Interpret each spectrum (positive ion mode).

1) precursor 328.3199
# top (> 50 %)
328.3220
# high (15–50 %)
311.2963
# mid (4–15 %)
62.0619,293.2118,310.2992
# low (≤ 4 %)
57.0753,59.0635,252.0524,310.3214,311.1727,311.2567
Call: The ion is C20H42NO2+. Observed at 201 s.

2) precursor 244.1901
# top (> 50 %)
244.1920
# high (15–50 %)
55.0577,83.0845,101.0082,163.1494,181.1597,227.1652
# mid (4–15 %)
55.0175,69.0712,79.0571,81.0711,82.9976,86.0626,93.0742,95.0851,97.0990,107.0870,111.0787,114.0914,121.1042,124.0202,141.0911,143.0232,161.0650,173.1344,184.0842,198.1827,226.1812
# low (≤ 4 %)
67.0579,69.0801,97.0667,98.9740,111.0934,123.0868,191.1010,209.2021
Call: The ion is C13H26NO3+. This scan alone may not settle the call. Confidence 0.95. Observed at 201 s.
Assigned peaks: 244.1920 = C13H26NO3+ precursor | 227.1652 = C13H23O3+ loss of NH3 | 226.1812 = C13H24NO2+ loss of H2O | 181.1597 = C12H21O+ loss of CH5NO2 | 163.1494 = C12H19+ loss of CH7NO3 | 141.0911 = C8H13O2+ | 114.0914 = C6H12NO+ | 95.0851 = C7H11+ | 55.0175 = C3H3O+

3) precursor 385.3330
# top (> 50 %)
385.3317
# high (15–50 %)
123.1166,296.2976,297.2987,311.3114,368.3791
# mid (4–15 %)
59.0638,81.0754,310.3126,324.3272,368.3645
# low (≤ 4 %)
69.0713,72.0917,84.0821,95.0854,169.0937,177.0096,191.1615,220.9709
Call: By mass alone: 123.1166 C9H15+, 95.0854 C7H11+. Observed at 189 s.

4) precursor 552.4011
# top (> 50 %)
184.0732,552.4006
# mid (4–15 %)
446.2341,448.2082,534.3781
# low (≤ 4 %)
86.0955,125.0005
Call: A weak lead: LPC 20:0 or its isomer PC O-20:0, C28H58NO7P, [M+H]+. This scan alone may not settle the call. Confidence 0.69. Observed at 190 s.
Assigned peaks: 552.4006 = C28H59NO7P+ precursor | 184.0732 = C5H15NO4P+ | 86.0955 = C5H12N+

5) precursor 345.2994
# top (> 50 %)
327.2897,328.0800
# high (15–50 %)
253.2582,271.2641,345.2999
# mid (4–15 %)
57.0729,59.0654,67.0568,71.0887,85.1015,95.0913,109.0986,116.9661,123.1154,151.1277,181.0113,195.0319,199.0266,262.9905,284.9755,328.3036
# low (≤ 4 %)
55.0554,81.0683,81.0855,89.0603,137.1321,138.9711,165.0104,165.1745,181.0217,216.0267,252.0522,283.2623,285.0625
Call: Best ion formula, uncertain: C20H41O4+. This scan alone may not settle the call. Observed at 191 s.

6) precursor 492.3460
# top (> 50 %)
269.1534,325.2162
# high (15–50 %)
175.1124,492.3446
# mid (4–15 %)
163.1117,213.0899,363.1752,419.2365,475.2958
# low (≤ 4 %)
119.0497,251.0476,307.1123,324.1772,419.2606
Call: C32H46NO3+; most likely C32H42O3 as [M+NH4]+. No structure assigned. Confidence 0.86. Observed at 195 s.
Assigned peaks: 492.3446 = C32H46NO3+ precursor | 325.2162 = C22H29O2+ | 269.1534 = C18H21O2+ | 213.0899 = C14H13O2+ | 175.1124 = C12H15O+ | 163.1117 = C11H15O+
Possible structures for C32H42O3 [M+NH4]+ (probability): 1-[1,1-bis(4-butoxyphenyl)ethyl]-4-butoxybenzene, CCCCOc1ccc(C(C)(c2ccc(OCCCC)cc2)c2ccc(OCCCC)cc2)cc1 (7%) | CC(C)(C)c1ccc(O)c(Cc2cc(C(C)(C)C)cc(Cc3cc(C(C)(C)C)ccc3O)c2O)c1 (5%) | other (88%)

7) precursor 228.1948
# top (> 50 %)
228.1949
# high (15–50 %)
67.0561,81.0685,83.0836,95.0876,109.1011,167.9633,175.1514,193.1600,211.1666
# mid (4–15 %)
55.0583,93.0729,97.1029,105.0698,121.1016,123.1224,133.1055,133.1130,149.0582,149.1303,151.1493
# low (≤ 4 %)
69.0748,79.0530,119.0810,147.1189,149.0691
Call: The ion is C13H26NO2+. This scan alone may not settle the call. Observed at 189 s.

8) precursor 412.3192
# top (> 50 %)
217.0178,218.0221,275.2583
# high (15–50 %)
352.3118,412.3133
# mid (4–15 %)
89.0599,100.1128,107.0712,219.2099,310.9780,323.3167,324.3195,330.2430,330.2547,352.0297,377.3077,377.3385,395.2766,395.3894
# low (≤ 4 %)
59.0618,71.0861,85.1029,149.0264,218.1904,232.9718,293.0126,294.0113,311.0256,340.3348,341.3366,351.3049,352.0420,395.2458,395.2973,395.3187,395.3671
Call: By mass alone: 107.0712 C4H11O3+, 89.0599 C4H9O2+. Observed at 191 s.

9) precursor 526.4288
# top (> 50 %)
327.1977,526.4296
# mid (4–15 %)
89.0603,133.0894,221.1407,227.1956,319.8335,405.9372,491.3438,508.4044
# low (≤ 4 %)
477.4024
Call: The ion is C27H60NO8+. This scan alone may not settle the call. Observed at 184 s.

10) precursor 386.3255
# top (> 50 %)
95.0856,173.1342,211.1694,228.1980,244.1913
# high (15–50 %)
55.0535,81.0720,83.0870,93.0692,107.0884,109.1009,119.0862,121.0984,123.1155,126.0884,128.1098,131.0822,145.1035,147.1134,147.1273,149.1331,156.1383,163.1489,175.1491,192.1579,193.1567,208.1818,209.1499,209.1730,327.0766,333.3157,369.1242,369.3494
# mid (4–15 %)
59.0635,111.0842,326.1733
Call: By mass alone: 163.1489 C12H19+, 149.1331 C11H17+, 119.0862 C9H11+, 109.1009 C8H13+, 95.0856 C7H11+, 55.0535 C4H7+. Observed at 186 s.

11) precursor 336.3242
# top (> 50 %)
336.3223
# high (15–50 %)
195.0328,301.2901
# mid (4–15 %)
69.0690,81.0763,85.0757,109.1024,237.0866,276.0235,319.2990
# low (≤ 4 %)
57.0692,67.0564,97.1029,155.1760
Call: Mass differences fit NH3 to 319.2990, H2O + NH3 to 301.2901. By mass alone: 109.1024 C8H13+, 85.0757 C4H9N2+, 69.0690 C5H9+. Observed at 201 s.

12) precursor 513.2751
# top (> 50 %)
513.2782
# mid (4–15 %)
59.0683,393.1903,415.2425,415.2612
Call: Best ion formula, uncertain: C32H42KO3+. This ion alone may not settle the call. Observed at 197 s.

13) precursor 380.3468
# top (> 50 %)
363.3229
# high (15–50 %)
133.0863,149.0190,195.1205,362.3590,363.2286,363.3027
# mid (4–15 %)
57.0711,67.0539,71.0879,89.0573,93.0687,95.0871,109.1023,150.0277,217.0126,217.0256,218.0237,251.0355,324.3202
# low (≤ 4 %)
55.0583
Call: Mass differences fit NH3 to 363.3229. By mass alone: 109.1023 C8H13+, 67.0539 C5H7+. Observed at 191 s.

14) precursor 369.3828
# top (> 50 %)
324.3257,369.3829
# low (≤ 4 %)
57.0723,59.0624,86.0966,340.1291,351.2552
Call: [M+H]+ of C23H48N2O; probably Stearamidopropyl dimethylamine, CCCCCCCCCCCCCCCCCC(=O)NCCCN(C)C or a near isomer. Likely class: Fatty Acyls. Confidence 0.81. Observed at 191 s.
Assigned peaks: 369.3829 = C23H49N2O+ precursor | 324.3257 = C21H42NO+ loss of C2H7N
Possible structures for C23H48N2O [M+H]+ (probability): Stearamidopropyl dimethylamine, CCCCCCCCCCCCCCCCCC(=O)NCCCN(C)C (81%) | other (19%)

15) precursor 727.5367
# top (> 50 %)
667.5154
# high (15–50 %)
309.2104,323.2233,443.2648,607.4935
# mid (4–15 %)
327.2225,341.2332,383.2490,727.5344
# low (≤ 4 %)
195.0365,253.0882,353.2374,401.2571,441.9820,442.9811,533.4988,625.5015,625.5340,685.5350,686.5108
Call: Formula candidates: C40H76N2O7P+ 0.15. Observed at 197 s.

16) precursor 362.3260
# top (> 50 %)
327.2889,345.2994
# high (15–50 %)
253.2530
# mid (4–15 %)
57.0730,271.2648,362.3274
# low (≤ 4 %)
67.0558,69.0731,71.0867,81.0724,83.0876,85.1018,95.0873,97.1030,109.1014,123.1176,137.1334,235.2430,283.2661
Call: Probably MG 17:0, C20H40O4, as [M+NH4]+. Confidence 0.83. Observed at 191 s.
Assigned peaks: 362.3274 = C20H44NO4+ precursor | 345.2994 = C20H41O4+ loss of NH3 | 327.2889 = C20H39O3+ loss of H2O + NH3 | 271.2648 = C17H35O2+ loss of C3H9NO2 | 253.2530 = C17H33O+

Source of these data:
Species: Mus musculus
Method: positive ion mode
Material: Sciatic Nerve
Health: diabetic
Genotype: db/db diabetic
Project: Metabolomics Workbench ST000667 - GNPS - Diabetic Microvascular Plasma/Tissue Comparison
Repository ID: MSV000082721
